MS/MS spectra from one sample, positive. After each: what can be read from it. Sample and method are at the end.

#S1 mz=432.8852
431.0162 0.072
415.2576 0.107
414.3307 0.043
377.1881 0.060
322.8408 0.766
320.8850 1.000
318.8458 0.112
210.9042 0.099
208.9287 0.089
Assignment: Likely inorganic or metal-containing ion. A better scan would help confirm this. RT 18.1 min.

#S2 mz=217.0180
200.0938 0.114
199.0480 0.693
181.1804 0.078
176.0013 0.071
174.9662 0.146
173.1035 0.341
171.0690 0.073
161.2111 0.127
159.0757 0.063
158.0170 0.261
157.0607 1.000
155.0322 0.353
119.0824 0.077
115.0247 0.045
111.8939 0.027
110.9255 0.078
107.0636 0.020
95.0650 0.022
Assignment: Formula: undetermined. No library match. RT 18.2 min.

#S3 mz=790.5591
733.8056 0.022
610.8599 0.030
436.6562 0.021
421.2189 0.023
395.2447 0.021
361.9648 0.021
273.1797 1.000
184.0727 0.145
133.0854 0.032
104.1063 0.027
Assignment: Tentative composition C42H81NO10P+. Some main peaks are unassigned, so the spectrum may be mixed. RT 18.2 min.

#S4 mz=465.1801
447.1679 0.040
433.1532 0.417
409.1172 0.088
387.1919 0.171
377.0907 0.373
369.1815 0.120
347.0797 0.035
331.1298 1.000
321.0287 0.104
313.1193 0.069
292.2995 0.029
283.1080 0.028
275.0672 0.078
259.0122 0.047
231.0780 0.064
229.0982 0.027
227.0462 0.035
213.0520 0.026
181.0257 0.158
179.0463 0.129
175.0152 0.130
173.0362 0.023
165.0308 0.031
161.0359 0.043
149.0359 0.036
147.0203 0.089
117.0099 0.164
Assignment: Losses from the precursor: CH4O to 433.1532. Tentative formulas, best first: C20H35O8P2+ (100% of fragment height). If right, neutral C20H34O8P2, [M+H]+. Under C20H35O8P2+: peaks explained: 447.1679 C20H33O7P2+, 433.1532 C19H31O7P2+, 409.1172 C16H27O8P2+, 377.0907 C15H23O7P2+, 369.1815 C19H30O5P+, 321.0287 C11H15O7P2+, 313.1193 C15H22O5P+, 259.0122 C6H13O7P2+, 231.0780 C10H16O4P+, 181.0257 C5H10O5P+, 179.0463 C6H12O4P+, 175.0152 C6H8O4P+, 161.0359 C6H10O3P+, 147.0203 C5H8O3P+. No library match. RT 18.3 min.

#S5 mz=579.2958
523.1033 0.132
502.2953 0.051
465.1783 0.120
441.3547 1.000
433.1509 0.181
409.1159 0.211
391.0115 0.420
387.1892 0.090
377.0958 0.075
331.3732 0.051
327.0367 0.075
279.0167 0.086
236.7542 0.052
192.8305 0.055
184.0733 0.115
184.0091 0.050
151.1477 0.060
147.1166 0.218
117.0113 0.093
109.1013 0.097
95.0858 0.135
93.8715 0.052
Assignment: By mass alone: 151.1477 C11H19+, 147.1166 C11H15+, 109.1013 C8H13+, 95.0858 C7H11+. Formula: undetermined. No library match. RT 18.4 min.

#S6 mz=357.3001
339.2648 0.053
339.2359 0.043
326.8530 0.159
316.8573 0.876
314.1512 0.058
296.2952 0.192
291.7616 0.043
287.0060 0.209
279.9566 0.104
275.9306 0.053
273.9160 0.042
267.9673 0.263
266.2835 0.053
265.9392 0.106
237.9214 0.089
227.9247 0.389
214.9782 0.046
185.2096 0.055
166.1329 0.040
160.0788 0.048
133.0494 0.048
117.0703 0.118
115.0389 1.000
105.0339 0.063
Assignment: Tentative composition C21H41O4+. Some main peaks are unassigned, so the spectrum may be mixed. RT 18.4 min.

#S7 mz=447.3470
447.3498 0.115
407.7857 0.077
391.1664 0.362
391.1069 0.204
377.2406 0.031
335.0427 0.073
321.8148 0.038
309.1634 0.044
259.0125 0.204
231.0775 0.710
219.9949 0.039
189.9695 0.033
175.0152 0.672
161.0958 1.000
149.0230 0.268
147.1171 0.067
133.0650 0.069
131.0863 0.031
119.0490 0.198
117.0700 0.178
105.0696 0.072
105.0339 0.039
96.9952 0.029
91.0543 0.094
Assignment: By mass alone: 147.1171 C11H15+, 117.0700 C9H9+, 105.0696 C8H9+, 91.0543 C7H7+. Formula: undetermined. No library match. RT 18.4 min.

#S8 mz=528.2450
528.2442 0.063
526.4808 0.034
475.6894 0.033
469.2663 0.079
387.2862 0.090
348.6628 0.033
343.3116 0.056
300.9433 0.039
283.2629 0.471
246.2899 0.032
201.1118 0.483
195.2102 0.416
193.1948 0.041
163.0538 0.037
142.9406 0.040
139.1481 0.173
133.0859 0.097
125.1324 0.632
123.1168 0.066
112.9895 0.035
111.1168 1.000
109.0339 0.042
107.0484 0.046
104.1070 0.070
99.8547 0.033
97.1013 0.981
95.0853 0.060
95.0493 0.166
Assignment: Tentative formulas, best first: C25H38NO11+ (83% of fragment height). Under C25H38NO11+: assigned ions: 201.1118 C10H17O4+, 195.2102 C14H27+, 193.1948 C14H25+, 139.1481 C10H19+, 133.0859 C6H13O3+, 125.1324 C9H17+, 123.1168 C9H15+, 111.1168 C8H15+, 107.0484 C7H7O+, 97.1013 C7H13+, 95.0853 C7H11+, 95.0493 C6H7O+. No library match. RT 18.5 min.

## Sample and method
Sample origin: Homo sapiens
Acquired on: LTQ Orbitrap Velos
Sample metadata: treatment: mock infection; time: 7 h; material: cultured lung cells, lipid extract; strain: Calu-3; method: lipidomics LC-MS/MS, positive mode, C18 column, LTQ Orbitrap Velos; extract: MPLEx chloroform/methanol, organic phase (lipids)
Study: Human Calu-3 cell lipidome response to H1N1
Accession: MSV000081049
